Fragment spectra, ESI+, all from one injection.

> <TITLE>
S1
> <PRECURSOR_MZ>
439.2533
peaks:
(89.059 100%) (C4H9O2+)
(133.085 91%) (C6H13O3+)
(144.077 38%)
(155.099 18%)
(166.088 38%)
(177.111 53%) (C8H17O4+)
(188.104 31%)
(199.124 16%)
(210.119 16%)
(221.140 25%)
ID: Ion formula probably C20H39O10+. Another ion of the same compound would help confirm this. Estimated probability 0.73. RT 3.3 min.

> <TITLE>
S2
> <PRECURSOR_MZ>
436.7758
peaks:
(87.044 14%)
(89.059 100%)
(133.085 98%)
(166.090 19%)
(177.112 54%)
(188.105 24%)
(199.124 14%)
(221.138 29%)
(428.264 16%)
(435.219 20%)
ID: Fragments with one fitting formula: 89.059 C4H9O2+, 87.044 C4H7O2+. Possible markers: 89.059 (polyethylene glycol unit). Formula: undetermined. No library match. RT 3.3 min.

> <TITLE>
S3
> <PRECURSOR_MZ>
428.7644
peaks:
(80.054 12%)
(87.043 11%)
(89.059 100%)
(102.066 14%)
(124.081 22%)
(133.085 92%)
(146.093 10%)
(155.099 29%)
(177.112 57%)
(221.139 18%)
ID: Fragments with one fitting formula: 89.059 C4H9O2+, 87.043 C4H7O2+. Possible markers: 89.059 (polyethylene glycol unit). Formula: undetermined. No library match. RT 3.3 min.

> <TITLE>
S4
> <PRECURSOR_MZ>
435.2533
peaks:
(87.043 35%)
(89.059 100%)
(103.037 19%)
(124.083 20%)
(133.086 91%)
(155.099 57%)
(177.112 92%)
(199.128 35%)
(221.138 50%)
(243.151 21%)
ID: Fragments with one fitting formula: 133.086 C6H13O3+, 89.059 C4H9O2+, 87.043 C4H7O2+. Possible markers: 133.086 (polyethylene glycol unit), 89.059 (polyethylene glycol unit). Formula: undetermined. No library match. RT 3.4 min.

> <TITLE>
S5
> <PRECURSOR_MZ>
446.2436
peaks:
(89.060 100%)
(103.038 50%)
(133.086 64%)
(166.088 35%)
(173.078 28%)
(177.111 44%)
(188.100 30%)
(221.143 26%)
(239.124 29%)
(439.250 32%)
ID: Likely magnesium adduct ion: MgC14H38N4O10+. Estimated probability 0.69. RT 3.4 min.

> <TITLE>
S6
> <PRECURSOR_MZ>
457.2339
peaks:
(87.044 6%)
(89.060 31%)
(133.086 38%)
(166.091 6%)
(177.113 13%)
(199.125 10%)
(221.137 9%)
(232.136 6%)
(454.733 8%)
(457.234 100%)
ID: Fragments with one fitting formula: 133.086 C6H13O3+, 89.060 C4H9O2+, 87.044 C4H7O2+. Possible markers: 133.086 (polyethylene glycol unit), 89.060 (polyethylene glycol unit). Formula: undetermined. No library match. RT 3.4 min.

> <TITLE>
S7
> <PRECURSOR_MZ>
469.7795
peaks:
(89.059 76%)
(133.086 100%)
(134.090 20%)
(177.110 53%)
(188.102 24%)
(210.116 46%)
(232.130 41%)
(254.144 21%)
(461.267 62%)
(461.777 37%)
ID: Fragments with one fitting formula: 133.086 C6H13O3+, 89.059 C4H9O2+. Possible markers: 133.086 (polyethylene glycol unit), 89.059 (polyethylene glycol unit). Formula: undetermined. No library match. RT 3.4 min.

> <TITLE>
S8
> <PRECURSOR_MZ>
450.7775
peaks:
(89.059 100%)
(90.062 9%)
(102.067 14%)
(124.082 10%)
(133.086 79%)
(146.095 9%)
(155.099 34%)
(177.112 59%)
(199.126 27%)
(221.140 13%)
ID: Fragments with one fitting formula: 133.086 C6H13O3+, 89.059 C4H9O2+. Possible markers: 133.086 (polyethylene glycol unit), 89.059 (polyethylene glycol unit). Formula: undetermined. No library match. RT 3.4 min.

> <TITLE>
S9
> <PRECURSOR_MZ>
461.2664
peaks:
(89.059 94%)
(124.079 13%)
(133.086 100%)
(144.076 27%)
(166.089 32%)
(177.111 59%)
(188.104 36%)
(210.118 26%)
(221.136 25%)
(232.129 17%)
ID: Fragments with one fitting formula: 144.076 C5H10N3O2+, 89.059 C4H9O2+. Possible markers: 89.059 (polyethylene glycol unit). Formula: undetermined. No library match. RT 3.4 min.

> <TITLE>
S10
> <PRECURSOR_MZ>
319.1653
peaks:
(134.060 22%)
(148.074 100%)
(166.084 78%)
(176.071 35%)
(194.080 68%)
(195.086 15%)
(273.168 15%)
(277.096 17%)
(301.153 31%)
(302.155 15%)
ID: C17H23N2O4+; most likely C17H22N2O4 as [M+H]+. No structure assigned. RT 3.4 min.

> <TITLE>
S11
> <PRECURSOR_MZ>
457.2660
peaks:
(89.059 73%) (C4H9O2+)
(102.067 22%)
(103.039 19%) (C4H7O3+)
(133.086 100%) (C6H13O3+)
(147.065 13%) (C6H11O4+)
(155.100 16%)
(177.112 61%) (C8H17O4+)
(199.124 24%)
(221.136 28%)
(265.161 15%)
ID: The ion is C20H41O11+. This scan alone may not settle the call. Estimated probability 0.92. RT 3.4 min.

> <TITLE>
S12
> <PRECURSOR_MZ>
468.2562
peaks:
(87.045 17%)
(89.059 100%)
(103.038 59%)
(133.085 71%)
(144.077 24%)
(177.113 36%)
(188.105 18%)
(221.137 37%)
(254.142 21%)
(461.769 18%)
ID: Fragments with one fitting formula: 89.059 C4H9O2+. Possible markers: 89.059 (polyethylene glycol unit). Formula: undetermined. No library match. RT 3.4 min.

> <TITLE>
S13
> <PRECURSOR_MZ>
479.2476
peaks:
(89.059 43%) (C4H9O2+)
(103.037 17%)
(133.085 50%) (C6H13O3+)
(144.075 8%)
(155.096 13%)
(177.111 30%) (C8H17O4+)
(188.103 11%)
(199.122 8%)
(221.139 13%) (C10H21O5+)
(479.246 100%) (C20H40NaO11+ precursor)
ID: Ion formula probably C20H40NaO11+. Another ion of the same compound would help confirm this. Estimated probability 0.87. RT 3.4 min.

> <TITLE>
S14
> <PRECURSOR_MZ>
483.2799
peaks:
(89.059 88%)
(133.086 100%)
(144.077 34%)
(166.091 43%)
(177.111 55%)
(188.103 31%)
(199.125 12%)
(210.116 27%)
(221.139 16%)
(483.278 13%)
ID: Fragments with one fitting formula: 89.059 C4H9O2+. Possible markers: 89.059 (polyethylene glycol unit). Formula: undetermined. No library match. RT 3.4 min.

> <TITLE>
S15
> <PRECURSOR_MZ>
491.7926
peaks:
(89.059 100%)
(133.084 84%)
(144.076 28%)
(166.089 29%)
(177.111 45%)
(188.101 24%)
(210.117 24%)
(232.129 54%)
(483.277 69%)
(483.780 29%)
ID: Fragments with one fitting formula: 144.076 C5H10N3O2+, 89.059 C4H9O2+. Possible markers: 89.059 (polyethylene glycol unit). Formula: undetermined. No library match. RT 3.4 min.

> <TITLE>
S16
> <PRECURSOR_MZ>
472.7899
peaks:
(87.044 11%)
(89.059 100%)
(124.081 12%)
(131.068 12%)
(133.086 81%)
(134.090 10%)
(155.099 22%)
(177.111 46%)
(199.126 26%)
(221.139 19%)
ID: Fragments with one fitting formula: 133.086 C6H13O3+, 89.059 C4H9O2+, 87.044 C4H7O2+. Possible markers: 133.086 (polyethylene glycol unit), 89.059 (polyethylene glycol unit). Formula: undetermined. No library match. RT 3.4 min.

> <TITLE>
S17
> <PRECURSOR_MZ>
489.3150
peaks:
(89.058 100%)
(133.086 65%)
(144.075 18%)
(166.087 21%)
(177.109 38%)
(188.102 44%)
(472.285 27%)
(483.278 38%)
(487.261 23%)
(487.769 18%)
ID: Fragments with one fitting formula: 166.087 C9H12NO2+, 133.086 C6H13O3+. Possible markers: 133.086 (polyethylene glycol unit). Formula: undetermined. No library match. RT 3.4 min.

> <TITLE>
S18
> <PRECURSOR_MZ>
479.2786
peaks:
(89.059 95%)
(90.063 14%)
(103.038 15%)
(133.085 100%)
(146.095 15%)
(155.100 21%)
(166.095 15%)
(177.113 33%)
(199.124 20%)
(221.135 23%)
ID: Fragments with one fitting formula: 103.038 C4H7O3+, 89.059 C4H9O2+. Possible markers: 89.059 (polyethylene glycol unit). Formula: undetermined. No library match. RT 3.4 min.

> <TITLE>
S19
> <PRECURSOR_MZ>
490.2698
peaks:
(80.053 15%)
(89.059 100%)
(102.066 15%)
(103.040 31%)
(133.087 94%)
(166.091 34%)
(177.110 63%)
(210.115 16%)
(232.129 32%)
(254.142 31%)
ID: Fragments with one fitting formula: 103.040 C4H7O3+, 89.059 C4H9O2+. Possible markers: 89.059 (polyethylene glycol unit). Formula: undetermined. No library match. RT 3.4 min.

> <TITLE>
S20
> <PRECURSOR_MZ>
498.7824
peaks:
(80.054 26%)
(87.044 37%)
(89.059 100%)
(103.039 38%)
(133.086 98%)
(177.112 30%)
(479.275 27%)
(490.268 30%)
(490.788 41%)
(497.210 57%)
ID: Fragments with one fitting formula: 103.039 C4H7O3+, 89.059 C4H9O2+, 87.044 C4H7O2+. Possible markers: 89.059 (polyethylene glycol unit). Formula: undetermined. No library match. RT 3.4 min.

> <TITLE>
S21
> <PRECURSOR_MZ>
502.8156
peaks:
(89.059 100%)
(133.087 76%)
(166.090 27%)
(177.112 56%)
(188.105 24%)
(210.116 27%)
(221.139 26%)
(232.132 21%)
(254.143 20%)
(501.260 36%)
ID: Fragments with one fitting formula: 89.059 C4H9O2+. Possible markers: 89.059 (polyethylene glycol unit). Formula: undetermined. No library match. RT 3.5 min.

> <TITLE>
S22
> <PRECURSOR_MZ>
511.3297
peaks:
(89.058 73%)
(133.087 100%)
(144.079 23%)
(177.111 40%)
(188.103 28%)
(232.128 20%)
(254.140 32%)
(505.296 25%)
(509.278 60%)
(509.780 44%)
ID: Ion formula probably C28H47O8+. This scan alone may not settle the call. Much of the strong signal is not assigned to this ion. RT 3.5 min.

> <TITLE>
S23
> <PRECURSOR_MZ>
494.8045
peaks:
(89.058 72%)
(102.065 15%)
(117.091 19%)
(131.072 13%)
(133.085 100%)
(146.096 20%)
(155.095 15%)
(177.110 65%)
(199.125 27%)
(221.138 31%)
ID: Fragments with one fitting formula: 146.096 C10H12N+, 102.065 C3H8N3O+, 89.058 C4H9O2+. Possible markers: 89.058 (polyethylene glycol unit). Formula: undetermined. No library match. RT 3.5 min.

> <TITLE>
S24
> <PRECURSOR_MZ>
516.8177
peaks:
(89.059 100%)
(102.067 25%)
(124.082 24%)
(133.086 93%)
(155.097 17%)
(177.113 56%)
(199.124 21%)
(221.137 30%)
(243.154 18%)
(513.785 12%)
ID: Fragments with one fitting formula: 89.059 C4H9O2+. Possible markers: 89.059 (polyethylene glycol unit). Formula: undetermined. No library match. RT 3.5 min.

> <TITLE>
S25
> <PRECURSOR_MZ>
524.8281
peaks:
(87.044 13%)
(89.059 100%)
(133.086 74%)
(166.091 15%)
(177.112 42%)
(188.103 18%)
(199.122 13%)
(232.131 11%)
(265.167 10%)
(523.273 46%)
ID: Fragments with one fitting formula: 133.086 C6H13O3+, 89.059 C4H9O2+, 87.044 C4H7O2+. Possible markers: 133.086 (polyethylene glycol unit), 89.059 (polyethylene glycol unit). Formula: undetermined. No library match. RT 3.5 min.

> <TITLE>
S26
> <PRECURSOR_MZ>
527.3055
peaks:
(89.059 89%) (C4H9O2+)
(133.085 100%) (C6H13O3+)
(144.078 28%)
(166.091 16%)
(177.111 42%) (C8H17O4+)
(188.104 24%)
(210.115 39%)
(221.138 22%) (C10H21O5+)
(232.134 21%)
(254.143 16%)
ID: Ion formula probably C24H47O12+. This scan alone may not settle the call. Estimated probability 0.81. RT 3.5 min.

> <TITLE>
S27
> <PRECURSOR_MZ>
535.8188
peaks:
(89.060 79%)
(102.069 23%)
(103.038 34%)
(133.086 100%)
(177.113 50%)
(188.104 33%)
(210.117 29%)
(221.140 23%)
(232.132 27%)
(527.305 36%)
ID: Fragments with one fitting formula: 133.086 C6H13O3+, 103.038 C4H7O3+, 89.060 C4H9O2+. Possible markers: 133.086 (polyethylene glycol unit), 89.060 (polyethylene glycol unit). Formula: undetermined. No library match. RT 3.5 min.

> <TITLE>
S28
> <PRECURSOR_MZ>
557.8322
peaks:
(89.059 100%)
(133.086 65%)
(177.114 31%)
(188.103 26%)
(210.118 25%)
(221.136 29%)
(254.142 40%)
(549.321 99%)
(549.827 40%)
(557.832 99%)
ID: Fragments with one fitting formula: 133.086 C6H13O3+, 89.059 C4H9O2+. Possible markers: 133.086 (polyethylene glycol unit), 89.059 (polyethylene glycol unit). Formula: undetermined. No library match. RT 3.5 min.

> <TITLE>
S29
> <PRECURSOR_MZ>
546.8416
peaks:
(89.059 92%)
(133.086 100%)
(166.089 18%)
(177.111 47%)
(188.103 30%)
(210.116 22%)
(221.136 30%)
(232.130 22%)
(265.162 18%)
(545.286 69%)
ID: Fragments with one fitting formula: 89.059 C4H9O2+. Possible markers: 89.059 (polyethylene glycol unit). Formula: undetermined. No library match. RT 3.5 min.

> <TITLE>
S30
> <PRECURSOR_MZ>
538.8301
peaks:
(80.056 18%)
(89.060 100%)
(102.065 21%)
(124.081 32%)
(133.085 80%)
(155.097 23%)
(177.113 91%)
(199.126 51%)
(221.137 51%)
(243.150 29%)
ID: Fragments with one fitting formula: 102.065 C3H8N3O+, 89.060 C4H9O2+. Possible markers: 89.060 (polyethylene glycol unit). Formula: undetermined. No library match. RT 3.5 min.

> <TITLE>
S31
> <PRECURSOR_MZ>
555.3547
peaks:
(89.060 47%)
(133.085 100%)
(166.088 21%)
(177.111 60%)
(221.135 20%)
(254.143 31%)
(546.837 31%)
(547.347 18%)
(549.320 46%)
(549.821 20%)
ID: Ion formula probably C30H51O9+. This scan alone may not settle the call. Much of the strong signal is not assigned to this ion. RT 3.6 min.

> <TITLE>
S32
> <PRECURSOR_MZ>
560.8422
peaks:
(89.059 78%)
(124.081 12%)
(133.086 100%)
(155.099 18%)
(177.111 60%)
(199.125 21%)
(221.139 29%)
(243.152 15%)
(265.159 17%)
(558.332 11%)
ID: Fragments with one fitting formula: 133.086 C6H13O3+, 89.059 C4H9O2+. Possible markers: 133.086 (polyethylene glycol unit), 89.059 (polyethylene glycol unit). Formula: undetermined. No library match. RT 3.6 min.

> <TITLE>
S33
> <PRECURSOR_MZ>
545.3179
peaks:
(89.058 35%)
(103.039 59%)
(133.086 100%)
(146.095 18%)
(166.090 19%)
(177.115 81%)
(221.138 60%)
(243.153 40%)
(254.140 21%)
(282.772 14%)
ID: The ion is C24H49O13+. This scan alone may not settle the call. Much of the strong signal is not assigned to this ion. RT 3.6 min.

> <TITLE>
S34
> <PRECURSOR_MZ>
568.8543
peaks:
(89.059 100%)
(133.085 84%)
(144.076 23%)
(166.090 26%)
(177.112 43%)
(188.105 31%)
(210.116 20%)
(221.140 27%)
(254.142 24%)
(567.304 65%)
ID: Fragments with one fitting formula: 144.076 C5H10N3O2+, 89.059 C4H9O2+. Possible markers: 89.059 (polyethylene glycol unit). Formula: undetermined. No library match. RT 3.6 min.

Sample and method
Species: Homo sapiens
Instrument: maXis impact HD
Preparation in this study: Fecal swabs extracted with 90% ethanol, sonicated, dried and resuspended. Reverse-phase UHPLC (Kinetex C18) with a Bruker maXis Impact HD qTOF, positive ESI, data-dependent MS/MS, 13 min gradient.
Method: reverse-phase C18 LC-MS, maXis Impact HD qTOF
Material: stool (fecal swab)
Extract: 90% ethanol-water
Study: American Gut Phase 1 - Metabolomics
Keywords: human, stool, fecal, metabolome
